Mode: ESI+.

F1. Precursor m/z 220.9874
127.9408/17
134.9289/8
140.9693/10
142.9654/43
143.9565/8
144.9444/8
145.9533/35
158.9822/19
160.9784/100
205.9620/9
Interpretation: Likely inorganic or metal-containing ion. Estimated probability 0.80. RT = 4.8 min

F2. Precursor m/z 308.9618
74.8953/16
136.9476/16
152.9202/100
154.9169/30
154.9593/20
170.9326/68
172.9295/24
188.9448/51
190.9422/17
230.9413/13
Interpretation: Likely inorganic or metal-containing ion. Estimated probability 0.80. RT = 4.9 min

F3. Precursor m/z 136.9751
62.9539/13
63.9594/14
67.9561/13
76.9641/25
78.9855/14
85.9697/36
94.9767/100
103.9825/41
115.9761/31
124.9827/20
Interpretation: Likely inorganic or metal-containing ion. Estimated probability 0.80. RT = 5.3 min

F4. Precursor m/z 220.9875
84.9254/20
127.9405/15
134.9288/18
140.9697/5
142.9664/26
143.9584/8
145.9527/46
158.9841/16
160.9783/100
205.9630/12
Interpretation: Likely inorganic or metal-containing ion. Estimated probability 0.80. RT = 5.3 min

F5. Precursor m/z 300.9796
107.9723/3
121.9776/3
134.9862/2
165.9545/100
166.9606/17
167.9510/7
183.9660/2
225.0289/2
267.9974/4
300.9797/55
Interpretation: Likely inorganic or metal-containing ion. Estimated probability 0.80. RT = 5.4 min

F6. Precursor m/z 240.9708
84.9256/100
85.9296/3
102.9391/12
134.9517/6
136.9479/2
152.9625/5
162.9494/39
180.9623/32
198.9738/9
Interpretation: Likely inorganic or metal-containing ion. Estimated probability 0.80. RT = 5.6 min

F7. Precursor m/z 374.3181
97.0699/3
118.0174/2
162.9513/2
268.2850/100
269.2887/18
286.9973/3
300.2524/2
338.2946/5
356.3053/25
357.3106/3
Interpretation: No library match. Ranked ion formulas (unconfirmed): C23H40N3O+ 0.36. Precursor loses H2O to 356.3053. RT = 6.0 min

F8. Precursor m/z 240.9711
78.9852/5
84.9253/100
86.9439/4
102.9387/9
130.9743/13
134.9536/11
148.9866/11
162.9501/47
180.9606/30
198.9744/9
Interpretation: Likely inorganic or metal-containing ion. Estimated probability 0.80. RT = 6.2 min

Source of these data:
Organism: Rivulariaceae (cyanobacteria)
Mass spectrometer: maXis
Method: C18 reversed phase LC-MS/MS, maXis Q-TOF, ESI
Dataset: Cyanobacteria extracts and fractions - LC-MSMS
